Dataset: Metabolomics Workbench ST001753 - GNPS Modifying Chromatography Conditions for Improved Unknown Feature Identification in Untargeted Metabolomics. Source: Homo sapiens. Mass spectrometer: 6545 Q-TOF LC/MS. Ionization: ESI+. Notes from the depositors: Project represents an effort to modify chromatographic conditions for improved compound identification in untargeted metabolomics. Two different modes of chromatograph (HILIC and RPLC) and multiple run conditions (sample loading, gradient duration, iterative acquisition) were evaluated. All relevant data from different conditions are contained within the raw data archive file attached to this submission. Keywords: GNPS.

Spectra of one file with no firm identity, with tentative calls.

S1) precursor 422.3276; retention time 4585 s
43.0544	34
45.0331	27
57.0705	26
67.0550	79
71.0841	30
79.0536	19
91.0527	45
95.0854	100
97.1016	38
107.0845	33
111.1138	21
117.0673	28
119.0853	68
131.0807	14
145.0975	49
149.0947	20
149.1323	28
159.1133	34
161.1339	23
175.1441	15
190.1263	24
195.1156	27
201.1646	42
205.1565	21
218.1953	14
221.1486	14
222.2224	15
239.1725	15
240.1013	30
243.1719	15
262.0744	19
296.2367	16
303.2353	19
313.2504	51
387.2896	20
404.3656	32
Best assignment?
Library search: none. Formula: undetermined. Mass differences fit H2O + NH3 to 387.2896. Fragments with one fitting formula: 149.1323 C11H17+, 131.0807 C5H11N2O2+, 119.0853 C9H11+, 97.1016 C7H13+, 95.0854 C7H11+, 79.0536 C6H7+, 57.0705 C4H9+, 45.0331 C2H5O+, 43.0544 C3H7+.

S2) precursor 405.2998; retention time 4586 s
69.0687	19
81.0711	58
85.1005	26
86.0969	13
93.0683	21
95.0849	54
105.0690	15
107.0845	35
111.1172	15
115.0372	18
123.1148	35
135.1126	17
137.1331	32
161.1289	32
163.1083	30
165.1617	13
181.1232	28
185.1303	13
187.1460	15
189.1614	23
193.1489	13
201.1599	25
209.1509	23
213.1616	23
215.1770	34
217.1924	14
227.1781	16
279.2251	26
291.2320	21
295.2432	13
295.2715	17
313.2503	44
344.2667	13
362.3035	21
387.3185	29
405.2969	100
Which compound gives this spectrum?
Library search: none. Formula: undetermined. Fragments with one fitting formula: 137.1331 C10H17+, 135.1126 C5H15N2O2+, 111.1172 C8H15+, 105.0690 C8H9+, 95.0849 C7H11+, 86.0969 C5H12N+, 85.1005 C6H13+.

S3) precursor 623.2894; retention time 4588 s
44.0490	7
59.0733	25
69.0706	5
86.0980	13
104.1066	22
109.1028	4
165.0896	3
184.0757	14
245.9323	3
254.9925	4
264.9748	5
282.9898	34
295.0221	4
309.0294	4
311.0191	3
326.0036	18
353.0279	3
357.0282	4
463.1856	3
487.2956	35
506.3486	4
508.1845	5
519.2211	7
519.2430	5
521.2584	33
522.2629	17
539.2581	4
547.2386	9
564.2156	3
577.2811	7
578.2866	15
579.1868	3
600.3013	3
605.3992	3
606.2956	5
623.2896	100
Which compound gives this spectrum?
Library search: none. Formula: undetermined. Fragments with one fitting formula: 104.1066 C5H14NO+, 69.0706 C5H9+, 44.0490 C2H6N+.

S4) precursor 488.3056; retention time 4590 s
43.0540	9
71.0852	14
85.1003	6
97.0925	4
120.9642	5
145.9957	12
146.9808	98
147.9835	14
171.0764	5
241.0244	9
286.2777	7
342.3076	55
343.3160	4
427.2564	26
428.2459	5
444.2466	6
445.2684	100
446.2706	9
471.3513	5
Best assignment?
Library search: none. Formula: undetermined. Fragments with one fitting formula: 85.1003 C6H13+, 71.0852 C5H11+, 43.0540 C3H7+.

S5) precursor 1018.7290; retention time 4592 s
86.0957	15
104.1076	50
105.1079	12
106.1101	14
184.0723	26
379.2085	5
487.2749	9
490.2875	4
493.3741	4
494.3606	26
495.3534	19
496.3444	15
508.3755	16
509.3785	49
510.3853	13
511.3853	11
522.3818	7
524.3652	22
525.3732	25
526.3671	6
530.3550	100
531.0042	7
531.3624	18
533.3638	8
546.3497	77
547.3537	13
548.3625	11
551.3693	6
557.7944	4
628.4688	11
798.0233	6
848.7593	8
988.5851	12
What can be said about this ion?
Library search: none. Formula: undetermined. Fragments with one fitting formula: 104.1076 C5H14NO+, 86.0957 C5H12N+.

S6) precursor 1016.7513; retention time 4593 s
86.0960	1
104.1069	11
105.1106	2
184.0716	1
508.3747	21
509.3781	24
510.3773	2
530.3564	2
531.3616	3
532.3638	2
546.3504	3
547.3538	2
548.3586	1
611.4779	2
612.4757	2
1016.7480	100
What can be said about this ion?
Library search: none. Formula: undetermined. Fragments with one fitting formula: 104.1069 C5H14NO+, 86.0960 C5H12N+.

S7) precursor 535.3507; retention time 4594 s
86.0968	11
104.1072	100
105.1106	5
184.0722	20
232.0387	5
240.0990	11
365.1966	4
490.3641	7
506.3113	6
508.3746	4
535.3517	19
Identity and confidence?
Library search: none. Candidate ion formulas, none certain: C33H47N2O4+ 0.14. Fragments with one fitting formula: 104.1072 C5H14NO+, 86.0968 C5H12N+.

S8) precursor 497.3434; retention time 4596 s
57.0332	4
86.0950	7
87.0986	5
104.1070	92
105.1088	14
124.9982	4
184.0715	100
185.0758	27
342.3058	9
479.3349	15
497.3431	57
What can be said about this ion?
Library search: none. Formula: undetermined. Mass differences fit H2O to 479.3349. Fragments with one fitting formula: 104.1070 C5H14NO+.

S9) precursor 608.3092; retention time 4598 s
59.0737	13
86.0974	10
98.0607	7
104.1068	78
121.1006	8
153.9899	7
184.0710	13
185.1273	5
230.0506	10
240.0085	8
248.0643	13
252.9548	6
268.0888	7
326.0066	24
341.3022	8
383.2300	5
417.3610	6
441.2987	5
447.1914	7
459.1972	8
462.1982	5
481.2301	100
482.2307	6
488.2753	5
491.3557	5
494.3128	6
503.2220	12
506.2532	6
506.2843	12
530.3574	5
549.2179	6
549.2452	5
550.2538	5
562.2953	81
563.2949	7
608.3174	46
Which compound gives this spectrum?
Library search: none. Formula: undetermined. Fragments with one fitting formula: 121.1006 C9H13+, 104.1068 C5H14NO+, 98.0607 C5H8NO+.

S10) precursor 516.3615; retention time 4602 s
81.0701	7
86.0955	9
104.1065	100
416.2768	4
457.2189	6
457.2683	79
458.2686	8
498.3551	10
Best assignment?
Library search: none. Formula: undetermined. Fragments with one fitting formula: 104.1065 C5H14NO+, 86.0955 C5H12N+, 81.0701 C6H9+.

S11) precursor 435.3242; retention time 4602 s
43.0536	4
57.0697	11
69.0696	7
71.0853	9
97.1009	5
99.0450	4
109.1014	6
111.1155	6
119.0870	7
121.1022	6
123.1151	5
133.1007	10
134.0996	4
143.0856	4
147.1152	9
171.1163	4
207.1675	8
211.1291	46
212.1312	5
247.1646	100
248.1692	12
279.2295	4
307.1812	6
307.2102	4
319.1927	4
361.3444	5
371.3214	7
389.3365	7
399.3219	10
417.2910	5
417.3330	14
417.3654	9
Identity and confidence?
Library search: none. Formula: undetermined. Fragments with one fitting formula: 133.1007 C10H13+, 109.1014 C8H13+, 97.1009 C7H13+, 71.0853 C5H11+, 69.0696 C5H9+, 57.0697 C4H9+.

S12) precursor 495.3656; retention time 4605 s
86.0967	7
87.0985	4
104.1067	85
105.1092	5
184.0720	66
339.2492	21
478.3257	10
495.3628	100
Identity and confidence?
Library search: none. Formula: undetermined. Fragments with one fitting formula: 104.1067 C5H14NO+, 86.0967 C5H12N+.

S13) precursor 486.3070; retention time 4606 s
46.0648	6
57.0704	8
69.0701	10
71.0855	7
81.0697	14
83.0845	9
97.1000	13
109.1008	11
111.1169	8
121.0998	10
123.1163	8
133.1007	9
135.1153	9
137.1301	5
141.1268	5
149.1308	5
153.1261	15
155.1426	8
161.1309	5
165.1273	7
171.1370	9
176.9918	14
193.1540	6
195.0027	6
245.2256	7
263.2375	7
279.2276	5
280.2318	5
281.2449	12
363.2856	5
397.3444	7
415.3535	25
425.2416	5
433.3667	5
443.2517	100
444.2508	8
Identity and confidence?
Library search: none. Formula: undetermined. Fragments with one fitting formula: 165.1273 C11H17O+, 133.1007 C10H13+, 123.1163 C9H15+, 111.1169 C8H15+, 109.1008 C8H13+, 81.0697 C6H9+, 71.0855 C5H11+, 69.0701 C5H9+, 57.0704 C4H9+, 46.0648 C2H8N+.

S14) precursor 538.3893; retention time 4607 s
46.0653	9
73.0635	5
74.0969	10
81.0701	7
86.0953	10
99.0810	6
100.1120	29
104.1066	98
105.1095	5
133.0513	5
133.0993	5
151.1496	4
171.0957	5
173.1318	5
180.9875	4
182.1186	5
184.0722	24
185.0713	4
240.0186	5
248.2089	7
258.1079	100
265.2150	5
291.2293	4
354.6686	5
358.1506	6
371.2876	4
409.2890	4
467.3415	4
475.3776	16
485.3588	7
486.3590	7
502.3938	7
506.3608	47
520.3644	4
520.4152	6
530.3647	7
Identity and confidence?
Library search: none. Formula: undetermined. Fragments with one fitting formula: 173.1318 C13H17+, 104.1066 C5H14NO+, 100.1120 C6H14N+, 99.0810 C6H11O+, 81.0701 C6H9+, 74.0969 C4H12N+, 46.0653 C2H8N+.

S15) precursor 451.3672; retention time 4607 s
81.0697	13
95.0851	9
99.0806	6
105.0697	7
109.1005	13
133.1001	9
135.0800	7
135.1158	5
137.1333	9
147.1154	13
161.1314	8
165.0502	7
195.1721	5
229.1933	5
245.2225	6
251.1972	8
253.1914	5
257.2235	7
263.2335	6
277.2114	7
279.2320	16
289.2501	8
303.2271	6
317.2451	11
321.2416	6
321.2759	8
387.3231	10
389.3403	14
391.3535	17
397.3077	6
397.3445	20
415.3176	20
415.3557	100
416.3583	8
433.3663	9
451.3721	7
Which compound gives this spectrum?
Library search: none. Formula: undetermined. Fragments with one fitting formula: 135.1158 C10H15+, 109.1005 C8H13+, 105.0697 C8H9+, 99.0806 C6H11O+, 95.0851 C7H11+, 81.0697 C6H9+.
